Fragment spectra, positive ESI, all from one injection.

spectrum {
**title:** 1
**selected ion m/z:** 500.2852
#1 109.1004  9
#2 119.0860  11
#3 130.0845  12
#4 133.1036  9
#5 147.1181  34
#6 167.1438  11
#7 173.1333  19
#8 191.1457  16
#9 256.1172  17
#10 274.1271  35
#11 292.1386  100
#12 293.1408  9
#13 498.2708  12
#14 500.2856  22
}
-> Low-mass fragments fit 173.1333 C13H17+, 167.1438 C11H19O+, 119.0860 C9H11+. Formula: undetermined. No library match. Elutes at 3.3 min.

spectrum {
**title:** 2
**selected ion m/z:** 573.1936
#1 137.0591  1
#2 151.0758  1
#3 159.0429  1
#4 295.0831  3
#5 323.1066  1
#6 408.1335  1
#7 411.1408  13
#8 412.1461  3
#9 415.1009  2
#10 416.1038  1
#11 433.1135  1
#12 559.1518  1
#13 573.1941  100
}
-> Losses from the precursor: C6H10O5 to 411.1408. Ion formula probably C27H34NaO12+. This scan alone may not settle the call. Elutes at 4.2 min.

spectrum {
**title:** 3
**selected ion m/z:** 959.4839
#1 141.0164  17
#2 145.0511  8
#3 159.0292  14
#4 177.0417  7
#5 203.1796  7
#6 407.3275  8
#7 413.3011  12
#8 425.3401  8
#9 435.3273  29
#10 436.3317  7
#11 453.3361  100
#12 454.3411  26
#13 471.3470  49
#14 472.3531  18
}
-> Peaks explained: 471.3470 C30H47O4+, 453.3361 C30H45O3+, 435.3273 C30H43O2+, 203.1796 C15H23+, 159.0292 C6H7O5+. [M+H]+ of C47H74O20; a weak lead is CC1(C)CCC2(C(=O)OC3OC(CO)C(O)C(O)C3O)CCC3(C)C(=CCC4C5(C)CC(O)C(OC6OC(C(=O)O)C(O)C(OC7OCC(O)C(O)C7O)C6O)C(C)(CO)C5CCC43C)C2C1 or something close to it. Elutes at 4.5 min.
Possible structures for C47H74O20 [M+H]+ (probability): 10% CC1(C)CCC2(C(=O)OC3OC(CO)C(O)C(O)C3O)CCC3(C)C(=CCC4C5(C)CC(O)C(OC6OC(C(=O)O)C(O)C(OC7OCC(O)C(O)C7O)C6O)C(C)(CO)C5CCC43C)C2C1; 90% none of these

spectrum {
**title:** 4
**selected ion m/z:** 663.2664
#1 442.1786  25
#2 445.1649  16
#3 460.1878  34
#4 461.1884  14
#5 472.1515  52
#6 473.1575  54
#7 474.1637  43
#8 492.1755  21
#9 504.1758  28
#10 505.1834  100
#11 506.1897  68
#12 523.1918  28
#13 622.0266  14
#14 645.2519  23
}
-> Losses from the precursor: C8H13NO5 to 460.1878. Ion formula probably C34H39N4O10+. Elutes at 4.5 min.

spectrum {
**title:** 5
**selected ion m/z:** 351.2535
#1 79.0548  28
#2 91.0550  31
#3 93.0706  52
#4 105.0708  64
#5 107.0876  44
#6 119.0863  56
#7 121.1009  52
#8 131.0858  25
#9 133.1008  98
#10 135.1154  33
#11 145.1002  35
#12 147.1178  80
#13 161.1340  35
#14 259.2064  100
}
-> Likely formula C21H34O4 ([M+H]+, ion C21H35O4+). Elutes at 6.3 min.

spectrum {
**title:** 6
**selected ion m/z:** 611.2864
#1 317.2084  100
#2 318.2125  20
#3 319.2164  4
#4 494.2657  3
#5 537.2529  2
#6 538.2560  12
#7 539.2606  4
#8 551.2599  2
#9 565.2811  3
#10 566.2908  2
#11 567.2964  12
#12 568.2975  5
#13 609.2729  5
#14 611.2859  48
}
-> Losses from the precursor: CO2 to 567.2964. Ion formula probably C35H39N4O6+. Elutes at 7.3 min.
Possible structures for C35H38N4O6 [M+H]+ (probability): 8% CCC1c2cc3[nH]c4c(c3C)C(=O)C(C(=O)O)c4c3nc(cc4[nH]c(cc(n2)C1C)c(C(C)=O)c4C)C(C)C3CCC(=O)OC; 7% C=Cc1c(C)c2cc3nc(c(CC(=O)OC)c4nc(cc5[nH]c(cc1[nH]2)c(C)c5CC)C(C)=C4C(=O)O)C(CCC(=O)O)C3C; 6% C=CC1=C(C)C(C=c2[nH]c(=Cc3[nH]c(C=C4NC(=O)C(C)=C4C=C)c(C)c3CCC(=O)OC)c(CCC(=O)OC)c2C)=NC1=O; 79% none of these

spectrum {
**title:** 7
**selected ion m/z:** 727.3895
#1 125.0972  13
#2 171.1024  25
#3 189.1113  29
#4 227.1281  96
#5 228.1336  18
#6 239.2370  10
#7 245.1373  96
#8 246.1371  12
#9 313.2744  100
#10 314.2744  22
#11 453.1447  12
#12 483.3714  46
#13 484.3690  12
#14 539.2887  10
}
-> Assigned ions: 313.2744 C19H37O3+, 227.1281 C12H19O4+. A weak lead: SQDG 25:1;O2, C34H62O14S, [M+H]+. Elutes at 7.5 min.

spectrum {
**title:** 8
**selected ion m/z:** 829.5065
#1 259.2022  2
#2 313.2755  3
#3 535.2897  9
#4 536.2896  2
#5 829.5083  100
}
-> Ion formula probably C45H74NaO12+. Elutes at 7.9 min.

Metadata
Source given for the study: food metagenome
Instrument: maXis
Material: Grain_mixtures_zoo_foods_soy_base
Extract: ethanol-water (19:1)
Food category: food_source_complex
Setting: solid material, frozen
Method: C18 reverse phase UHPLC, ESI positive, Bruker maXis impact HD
Study: GFOP - Food - Beverage - Data set 1
Accession: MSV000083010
